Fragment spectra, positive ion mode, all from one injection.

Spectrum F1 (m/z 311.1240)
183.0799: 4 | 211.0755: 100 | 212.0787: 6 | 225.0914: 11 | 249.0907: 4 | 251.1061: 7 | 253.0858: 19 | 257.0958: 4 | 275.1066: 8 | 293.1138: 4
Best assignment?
Formula candidates: C17H20NaO4+ (score 0.08, explains 79%). Eluted at 1.9 min.

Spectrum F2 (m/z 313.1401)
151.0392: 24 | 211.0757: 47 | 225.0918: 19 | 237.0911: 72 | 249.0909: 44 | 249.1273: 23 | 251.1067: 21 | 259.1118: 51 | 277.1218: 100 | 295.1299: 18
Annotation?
Likely calcium adduct ion: CaC11H26N2O4Na+. (p = 0.56). Eluted at 2.2 min.

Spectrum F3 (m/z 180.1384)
56.9653: 7 | 93.0700: 5 C7H9+ | 97.0285: 14 | 107.0856: 5 C8H11+ | 121.1013: 9 | 123.0679: 5 | 133.1013: 8 | 135.0806: 5 | 171.0654: 7 | 180.1385: 100 precursor
Annotation?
Ion formula C11H18NO+; adduct and structure open. (p = 0.94). Eluted at 2.4 min.

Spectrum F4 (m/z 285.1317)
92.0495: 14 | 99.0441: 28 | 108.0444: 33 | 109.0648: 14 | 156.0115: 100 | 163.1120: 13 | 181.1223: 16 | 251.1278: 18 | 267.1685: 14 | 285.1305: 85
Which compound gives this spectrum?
Small ions: 163.1120 C11H15O+, 92.0495 C6H6N+. Eluted at 2.5 min.

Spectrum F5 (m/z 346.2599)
99.0441: 100 C5H7O2+ | 107.0855: 57 C8H11+ | 127.0754: 99 C7H11O2+ | 137.0597: 88 C8H9O2+ | 143.1067: 64 C8H15O2+ | 153.0910: 61 C9H13O2+ | 175.1482: 55 C13H19+ | 193.1587: 65 | 275.2004: 69 C18H27O2+ | 293.2108: 65 C18H29O3+
What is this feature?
Likely formula C18H32O5 ([M+NH4]+, ion C18H36NO5+). (p = 0.88). Eluted at 2.9 min.

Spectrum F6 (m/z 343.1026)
95.0856: 7 C7H11+ | 97.0649: 7 C6H9O+ | 99.0441: 12 C5H7O2+ | 111.0805: 13 C7H11O+ | 125.0961: 8 | 163.1118: 8 C11H15O+ | 181.0496: 100 C9H9O4+ | 183.1017: 7 C10H15O3+ | 289.1797: 7 | 307.1892: 15
What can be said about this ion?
Likely formula C15H18O9 ([M+H]+, ion C15H19O9+). (p = 0.73). Eluted at 2.9 min.

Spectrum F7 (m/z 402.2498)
97.0649: 100 C6H9O+ | 99.0441: 67 C5H7O2+ | 125.0961: 47 | 139.0755: 46 C8H11O2+ | 165.0912: 31 C10H13O2+ | 167.0704: 31 C9H11O3+ | 183.1017: 25 C10H15O3+ | 189.1122: 28 C9H17O4+ | 245.1382: 53 C12H21O5+ | 349.2014: 52 C20H29O5+
Annotation?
Likely formula C20H32O7 ([M+NH4]+, ion C20H36NO7+). (p = 0.85). Eluted at 3.2 min.

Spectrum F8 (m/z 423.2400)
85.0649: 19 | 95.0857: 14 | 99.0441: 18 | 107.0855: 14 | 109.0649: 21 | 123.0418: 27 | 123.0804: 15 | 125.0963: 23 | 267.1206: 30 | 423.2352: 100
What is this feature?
Small ions: 107.0855 C8H11+, 95.0857 C7H11+. Eluted at 3.4 min.

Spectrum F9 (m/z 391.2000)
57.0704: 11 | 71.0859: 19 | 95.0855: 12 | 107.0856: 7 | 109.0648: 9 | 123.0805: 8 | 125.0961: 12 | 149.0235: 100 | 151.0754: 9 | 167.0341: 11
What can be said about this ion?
Small ions: 107.0856 C8H11+, 95.0855 C7H11+, 71.0859 C5H11+, 57.0704 C4H9+. Eluted at 3.6 min.

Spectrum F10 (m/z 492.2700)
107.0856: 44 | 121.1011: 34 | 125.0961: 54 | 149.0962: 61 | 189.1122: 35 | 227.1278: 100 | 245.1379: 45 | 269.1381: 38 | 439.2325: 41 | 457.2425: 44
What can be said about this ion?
Small ions: 107.0856 C8H11+. Formula candidates: C25H38N3O7+ (score 0.12, explains 95%). Eluted at 3.6 min.

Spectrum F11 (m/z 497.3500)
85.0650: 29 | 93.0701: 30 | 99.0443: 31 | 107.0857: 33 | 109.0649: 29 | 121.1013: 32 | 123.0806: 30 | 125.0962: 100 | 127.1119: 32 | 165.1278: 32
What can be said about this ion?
Small ions: 165.1278 C11H17O+, 107.0857 C8H11+, 99.0443 C5H7O2+, 93.0701 C7H9+, 85.0650 C5H9O+. Formula candidates: C28H49O7+ (score 0.22, explains 100%). Eluted at 3.7 min.

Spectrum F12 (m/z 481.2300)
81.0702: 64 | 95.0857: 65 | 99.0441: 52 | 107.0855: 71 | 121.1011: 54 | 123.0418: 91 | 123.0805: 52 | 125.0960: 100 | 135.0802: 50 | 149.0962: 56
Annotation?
Small ions: 107.0855 C8H11+, 95.0857 C7H11+, 81.0702 C6H9+. Eluted at 4.4 min.

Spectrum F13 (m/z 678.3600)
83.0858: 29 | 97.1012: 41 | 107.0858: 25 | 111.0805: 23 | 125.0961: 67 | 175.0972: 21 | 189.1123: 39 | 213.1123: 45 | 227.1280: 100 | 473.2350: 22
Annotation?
Small ions: 107.0858 C8H11+, 97.1012 C7H13+, 83.0858 C6H11+. Eluted at 4.5 min.

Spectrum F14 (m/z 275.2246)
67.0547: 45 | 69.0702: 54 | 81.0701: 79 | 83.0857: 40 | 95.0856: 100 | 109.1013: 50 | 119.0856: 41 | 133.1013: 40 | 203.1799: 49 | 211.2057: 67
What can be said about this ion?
Small ions: 83.0857 C6H11+, 69.0702 C5H9+, 67.0547 C5H7+. Eluted at 4.6 min.

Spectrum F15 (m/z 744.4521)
87.0442: 20 C4H7O2+ | 89.0598: 100 C4H9O2+ | 105.0700: 79 C8H9+ | 119.0856: 23 C9H11+ | 121.0649: 77 C8H9O+ | 131.0857: 14 C10H11+ | 133.0860: 59 | 147.0807: 18 C10H11O+ | 177.1125: 15 C8H17O4+ | 269.1534: 14 C18H21O2+
Best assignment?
Best ion formula, uncertain: C38H66NO13+. (p = 0.59). Eluted at 4.8 min.

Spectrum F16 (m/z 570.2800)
67.0546: 35 C5H7+ | 79.0545: 31 C6H7+ | 81.0701: 37 C6H9+ | 91.0543: 27 C7H7+ | 93.0700: 45 C7H9+ | 95.0856: 37 C7H11+ | 107.0856: 34 C8H11+ | 119.0855: 26 C9H11+ | 125.0962: 36 | 385.2740: 100
Identity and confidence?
Probably LPS 22:6, C28H44NO9P, as [M+H]+. (p = 0.83). Eluted at 5.0 min.

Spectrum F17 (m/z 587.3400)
83.0857: 35 C6H11+ | 95.0856: 36 C7H11+ | 97.1013: 50 C7H13+ | 107.0857: 39 C8H11+ | 109.1012: 34 C8H13+ | 125.0962: 76 | 189.1121: 53 C9H17O4+ | 191.1067: 35 C12H15O2+ | 227.1279: 100 C12H19O4+ | 245.1378: 31 C12H21O5+
What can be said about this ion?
Best ion formula, uncertain: C30H51O11+. Another ion of the same compound would help confirm this. (p = 0.78). Eluted at 5.0 min.

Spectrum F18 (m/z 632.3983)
89.0598: 43 C4H9O2+ | 95.0856: 16 C7H11+ | 105.0700: 100 C8H9+ | 107.0856: 15 C8H11+ | 121.0648: 14 C8H9O+ | 125.0962: 21 | 133.0861: 19 | 147.0804: 16 C10H11O+ | 189.1122: 15 C9H17O4+ | 227.1278: 31 C12H19O4+
What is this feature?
Best ion formula, uncertain: C32H58NO11+. Eluted at 5.1 min.

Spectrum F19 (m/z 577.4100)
57.0704: 36 C4H9+ | 59.0496: 49 C3H7O+ | 71.0859: 41 C5H11+ | 81.0701: 44 C6H9+ | 89.0598: 64 | 95.0856: 36 C7H11+ | 107.0704: 27 C4H11O3+ | 313.2732: 29 C19H37O3+ | 397.3468: 100 C28H45O+ | 577.4038: 36 precursor
What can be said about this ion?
Likely formula C34H56O7 ([M+H]+, ion C34H57O7+). Class: Steroids and steroid derivatives. (p = 0.80). Eluted at 5.6 min.

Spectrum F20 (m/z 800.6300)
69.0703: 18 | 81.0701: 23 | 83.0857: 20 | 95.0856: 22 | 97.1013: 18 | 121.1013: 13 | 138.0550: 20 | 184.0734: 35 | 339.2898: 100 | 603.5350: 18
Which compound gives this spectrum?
Small ions: 97.1013 C7H13+, 95.0856 C7H11+, 83.0857 C6H11+, 81.0701 C6H9+, 69.0703 C5H9+. Eluted at 6.0 min.

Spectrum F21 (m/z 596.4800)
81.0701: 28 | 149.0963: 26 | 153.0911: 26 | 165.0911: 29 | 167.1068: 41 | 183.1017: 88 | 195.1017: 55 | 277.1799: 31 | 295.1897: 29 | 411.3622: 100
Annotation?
Small ions: 81.0701 C6H9+. Formula candidates: C35H67NO4P+ (score 0.19, explains 100%). Eluted at 6.5 min.

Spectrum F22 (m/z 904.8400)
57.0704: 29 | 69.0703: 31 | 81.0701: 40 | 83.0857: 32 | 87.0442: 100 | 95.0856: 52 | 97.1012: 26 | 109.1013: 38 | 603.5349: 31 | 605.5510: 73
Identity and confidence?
Small ions: 109.1013 C8H13+, 97.1012 C7H13+, 95.0856 C7H11+, 87.0442 C4H7O2+, 83.0857 C6H11+, 81.0701 C6H9+, 69.0703 C5H9+, 57.0704 C4H9+. Eluted at 6.5 min.

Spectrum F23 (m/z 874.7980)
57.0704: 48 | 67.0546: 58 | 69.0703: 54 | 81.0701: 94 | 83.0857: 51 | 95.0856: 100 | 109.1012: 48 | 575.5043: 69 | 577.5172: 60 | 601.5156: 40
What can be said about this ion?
Small ions: 109.1012 C8H13+, 95.0856 C7H11+, 83.0857 C6H11+, 81.0701 C6H9+, 69.0703 C5H9+, 67.0546 C5H7+, 57.0704 C4H9+. Eluted at 6.5 min.

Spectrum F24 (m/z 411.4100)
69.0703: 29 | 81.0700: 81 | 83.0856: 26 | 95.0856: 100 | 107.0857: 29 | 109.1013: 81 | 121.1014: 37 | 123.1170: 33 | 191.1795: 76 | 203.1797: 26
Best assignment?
Small ions: 123.1170 C9H15+, 109.1013 C8H13+, 107.0857 C8H11+, 95.0856 C7H11+, 83.0856 C6H11+, 81.0700 C6H9+, 69.0703 C5H9+. Eluted at 6.6 min.

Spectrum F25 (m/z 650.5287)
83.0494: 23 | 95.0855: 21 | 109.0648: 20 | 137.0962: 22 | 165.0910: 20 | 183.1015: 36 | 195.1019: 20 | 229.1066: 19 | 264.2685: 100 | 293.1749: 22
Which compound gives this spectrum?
Small ions: 95.0855 C7H11+, 83.0494 C5H7O+. Eluted at 6.6 min.

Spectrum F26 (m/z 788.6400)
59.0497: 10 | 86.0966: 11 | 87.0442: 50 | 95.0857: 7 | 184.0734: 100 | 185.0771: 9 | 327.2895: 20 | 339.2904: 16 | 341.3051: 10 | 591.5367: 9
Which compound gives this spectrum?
Small ions: 95.0857 C7H11+, 87.0442 C4H7O2+, 86.0966 C5H12N+, 59.0497 C3H7O+. Eluted at 6.7 min.

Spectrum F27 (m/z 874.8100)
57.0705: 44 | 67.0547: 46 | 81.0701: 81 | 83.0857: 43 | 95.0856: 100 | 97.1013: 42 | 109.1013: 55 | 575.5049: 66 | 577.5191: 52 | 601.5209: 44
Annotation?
Small ions: 109.1013 C8H13+, 97.1013 C7H13+, 95.0856 C7H11+, 83.0857 C6H11+, 81.0701 C6H9+, 67.0547 C5H7+, 57.0705 C4H9+. Eluted at 6.8 min.

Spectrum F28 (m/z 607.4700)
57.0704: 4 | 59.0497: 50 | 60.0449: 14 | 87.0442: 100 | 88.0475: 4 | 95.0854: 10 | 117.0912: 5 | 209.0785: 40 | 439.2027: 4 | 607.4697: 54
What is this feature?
Small ions: 117.0912 C6H13O2+, 95.0854 C7H11+, 87.0442 C4H7O2+, 60.0449 C2H6NO+, 59.0497 C3H7O+. Eluted at 6.9 min.

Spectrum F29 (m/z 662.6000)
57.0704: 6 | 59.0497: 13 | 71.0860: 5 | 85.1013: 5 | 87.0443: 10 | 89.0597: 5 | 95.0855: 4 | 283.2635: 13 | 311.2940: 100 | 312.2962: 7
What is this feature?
Small ions: 89.0597 C4H9O2+, 87.0443 C4H7O2+, 85.1013 C6H13+, 71.0860 C5H11+, 59.0497 C3H7O+, 57.0704 C4H9+. Eluted at 7.0 min.

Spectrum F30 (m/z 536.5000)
56.0500: 3 | 82.0654: 4 | 95.0856: 3 | 252.2687: 22 C17H34N+ | 264.2686: 100 C18H34N+ | 265.2722: 6 | 281.2948: 4 | 282.2789: 21 C18H36NO+ | 506.4955: 4 | 518.4933: 4 C34H64NO2+
Annotation?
Tentatively the lipid Cer 34:2;O2 (C34H65NO3, [M+H]+). (p = 0.57). Eluted at 7.3 min.

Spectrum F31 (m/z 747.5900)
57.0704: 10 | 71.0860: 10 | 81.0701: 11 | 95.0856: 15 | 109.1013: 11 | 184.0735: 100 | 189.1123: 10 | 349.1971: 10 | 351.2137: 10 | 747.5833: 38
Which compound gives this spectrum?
Small ions: 109.1013 C8H13+, 95.0856 C7H11+, 81.0701 C6H9+, 71.0860 C5H11+, 57.0704 C4H9+. Eluted at 7.4 min.

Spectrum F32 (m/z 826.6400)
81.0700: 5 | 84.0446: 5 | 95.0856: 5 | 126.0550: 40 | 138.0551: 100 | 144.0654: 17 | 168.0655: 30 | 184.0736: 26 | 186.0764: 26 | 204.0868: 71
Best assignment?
Small ions: 144.0654 C6H10NO3+, 81.0700 C6H9+. Eluted at 7.4 min.

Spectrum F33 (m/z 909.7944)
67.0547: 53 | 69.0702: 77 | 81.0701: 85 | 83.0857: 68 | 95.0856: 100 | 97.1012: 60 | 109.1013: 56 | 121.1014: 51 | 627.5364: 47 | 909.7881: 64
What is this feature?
Small ions: 109.1013 C8H13+, 97.1012 C7H13+, 95.0856 C7H11+, 83.0857 C6H11+, 81.0701 C6H9+, 69.0702 C5H9+, 67.0547 C5H7+. Eluted at 7.4 min.

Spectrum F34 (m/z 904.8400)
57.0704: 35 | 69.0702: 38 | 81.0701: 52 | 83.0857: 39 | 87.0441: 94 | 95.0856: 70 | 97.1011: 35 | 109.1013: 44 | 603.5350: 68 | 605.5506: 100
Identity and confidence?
Small ions: 109.1013 C8H13+, 97.1011 C7H13+, 95.0856 C7H11+, 87.0441 C4H7O2+, 83.0857 C6H11+, 81.0701 C6H9+, 69.0702 C5H9+, 57.0704 C4H9+. Eluted at 7.5 min.

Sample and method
Source: Homo sapiens
Acquired on: Q Exactive
Study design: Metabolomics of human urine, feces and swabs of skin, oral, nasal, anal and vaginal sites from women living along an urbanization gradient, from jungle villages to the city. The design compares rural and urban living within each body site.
Extract: ethanol-water (9:1)
Method: C18 positive ESI, Q Exactive
Material: vagina
Clinical group: healthy
Study: Amerindians UrbanizationGradient
